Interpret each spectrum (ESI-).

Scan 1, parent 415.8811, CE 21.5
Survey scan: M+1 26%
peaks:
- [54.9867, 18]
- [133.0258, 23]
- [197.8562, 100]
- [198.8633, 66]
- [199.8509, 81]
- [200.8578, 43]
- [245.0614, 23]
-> Likely inorganic or metal-containing ion. Estimated probability 0.80. Retention 2.5 min.

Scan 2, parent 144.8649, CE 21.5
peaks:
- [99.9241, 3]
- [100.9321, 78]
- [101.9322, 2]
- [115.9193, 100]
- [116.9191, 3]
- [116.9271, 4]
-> Likely inorganic or metal-containing ion. Estimated probability 0.80. The spectrum may be mixed. Retention 2.5 min.

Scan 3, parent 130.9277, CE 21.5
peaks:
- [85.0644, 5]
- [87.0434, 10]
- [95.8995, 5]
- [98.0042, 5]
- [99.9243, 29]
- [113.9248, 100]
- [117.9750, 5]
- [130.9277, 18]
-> Likely inorganic or metal-containing ion. Estimated probability 0.80. Retention 2.6 min.

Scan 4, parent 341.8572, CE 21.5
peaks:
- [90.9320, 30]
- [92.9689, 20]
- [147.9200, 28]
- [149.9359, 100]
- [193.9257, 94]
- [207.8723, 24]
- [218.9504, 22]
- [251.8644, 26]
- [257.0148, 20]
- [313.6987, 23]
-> Likely inorganic or metal-containing ion. Estimated probability 0.80. Retention 2.5 min.

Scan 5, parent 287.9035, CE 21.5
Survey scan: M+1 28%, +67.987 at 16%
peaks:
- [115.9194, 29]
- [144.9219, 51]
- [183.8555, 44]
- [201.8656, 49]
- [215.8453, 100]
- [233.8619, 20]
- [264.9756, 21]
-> Likely inorganic or metal-containing ion. Estimated probability 0.80. Retention 2.5 min.

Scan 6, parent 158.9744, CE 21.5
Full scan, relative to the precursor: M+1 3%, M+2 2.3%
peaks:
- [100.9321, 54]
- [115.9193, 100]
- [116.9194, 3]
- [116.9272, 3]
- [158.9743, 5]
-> Likely inorganic or metal-containing ion. Estimated probability 0.80. Retention 2.5 min.

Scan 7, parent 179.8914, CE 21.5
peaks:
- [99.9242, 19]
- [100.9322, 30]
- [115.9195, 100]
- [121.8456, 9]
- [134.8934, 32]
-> Likely inorganic or metal-containing ion. Estimated probability 0.80. Retention 2.5 min.

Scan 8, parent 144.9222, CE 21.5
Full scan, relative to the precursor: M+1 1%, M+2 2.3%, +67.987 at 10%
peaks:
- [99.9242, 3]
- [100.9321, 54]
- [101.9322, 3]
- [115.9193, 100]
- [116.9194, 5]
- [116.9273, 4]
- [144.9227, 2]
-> Likely inorganic or metal-containing ion. Estimated probability 0.80. Retention 2.5 min.

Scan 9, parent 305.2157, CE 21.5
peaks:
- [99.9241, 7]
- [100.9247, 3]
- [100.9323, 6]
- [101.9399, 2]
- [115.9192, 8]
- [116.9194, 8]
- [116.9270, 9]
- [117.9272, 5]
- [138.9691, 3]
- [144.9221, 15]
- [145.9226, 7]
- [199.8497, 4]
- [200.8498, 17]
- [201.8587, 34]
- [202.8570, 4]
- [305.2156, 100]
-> Best ion formula, uncertain: C16H33O3S-. The spectrum may be mixed. Retention 2.5 min.

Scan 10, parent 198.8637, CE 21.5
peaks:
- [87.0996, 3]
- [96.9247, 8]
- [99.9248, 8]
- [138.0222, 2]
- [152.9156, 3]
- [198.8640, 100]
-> Likely inorganic or metal-containing ion. Estimated probability 0.65. Retention 2.4 min.

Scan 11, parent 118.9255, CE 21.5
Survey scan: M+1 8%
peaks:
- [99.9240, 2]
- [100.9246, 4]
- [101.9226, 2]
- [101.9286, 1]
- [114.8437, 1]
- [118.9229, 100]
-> Likely inorganic or metal-containing ion. Estimated probability 0.80. Retention 2.6 min.

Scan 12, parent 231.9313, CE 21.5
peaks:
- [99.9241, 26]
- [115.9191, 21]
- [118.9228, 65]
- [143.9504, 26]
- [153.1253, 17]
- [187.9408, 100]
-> Likely inorganic or metal-containing ion. Estimated probability 0.80. Retention 2.5 min.

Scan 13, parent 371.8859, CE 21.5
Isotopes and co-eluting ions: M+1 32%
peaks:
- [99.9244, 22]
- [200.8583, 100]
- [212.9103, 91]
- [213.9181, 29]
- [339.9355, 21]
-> Likely inorganic or metal-containing ion. This scan alone may not settle the call. Estimated probability 0.78. Retention 2.5 min.

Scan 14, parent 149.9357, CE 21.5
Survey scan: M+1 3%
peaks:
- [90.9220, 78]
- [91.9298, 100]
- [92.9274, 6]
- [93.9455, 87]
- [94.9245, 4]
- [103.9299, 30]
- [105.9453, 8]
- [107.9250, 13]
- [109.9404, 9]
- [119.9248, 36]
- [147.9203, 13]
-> Likely inorganic or metal-containing ion. Estimated probability 0.80. Retention 2.5 min.

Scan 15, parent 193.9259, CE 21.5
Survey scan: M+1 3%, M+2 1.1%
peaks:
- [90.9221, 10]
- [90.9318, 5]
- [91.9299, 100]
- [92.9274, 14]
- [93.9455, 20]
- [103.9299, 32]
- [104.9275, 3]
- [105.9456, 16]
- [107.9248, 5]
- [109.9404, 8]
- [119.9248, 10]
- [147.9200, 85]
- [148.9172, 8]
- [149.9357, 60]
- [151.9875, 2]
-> Likely inorganic or metal-containing ion. Estimated probability 0.80. Retention 2.6 min.

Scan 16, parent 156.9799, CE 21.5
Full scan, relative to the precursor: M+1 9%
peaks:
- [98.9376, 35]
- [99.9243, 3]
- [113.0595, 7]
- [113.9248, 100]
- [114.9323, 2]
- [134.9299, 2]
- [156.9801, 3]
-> Likely inorganic or metal-containing ion. Estimated probability 0.80. Retention 2.4 min.

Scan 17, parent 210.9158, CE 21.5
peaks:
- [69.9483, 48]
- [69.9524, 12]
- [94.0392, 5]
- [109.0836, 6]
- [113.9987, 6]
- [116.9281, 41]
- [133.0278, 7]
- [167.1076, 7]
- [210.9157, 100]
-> Likely inorganic or metal-containing ion. Estimated probability 0.80. Retention 2.5 min.

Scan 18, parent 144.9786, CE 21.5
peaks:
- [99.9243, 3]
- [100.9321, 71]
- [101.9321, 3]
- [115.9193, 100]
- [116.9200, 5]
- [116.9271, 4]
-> Likely inorganic or metal-containing ion. Estimated probability 0.80. The spectrum may be mixed. Retention 2.5 min.

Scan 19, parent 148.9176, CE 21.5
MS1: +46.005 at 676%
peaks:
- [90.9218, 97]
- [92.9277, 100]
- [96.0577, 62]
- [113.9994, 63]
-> Likely inorganic or metal-containing ion. This scan alone may not settle the call. Estimated probability 0.78. Retention 2.4 min.

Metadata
Organism: Solanum lycopersicum
Acquired on: Thermo Q Exactive Plus Orbitrap
This injection: extract: isopropanol/chloroform/methanol lipid extraction; material: roots; strain: Moneymaker; method: C30 reversed phase, negative mode; treatment: control (no waterlogging); chromatography: Reversed phase; Thermo Accucore C30 (150 x 2.1mm,2.6um)
Project: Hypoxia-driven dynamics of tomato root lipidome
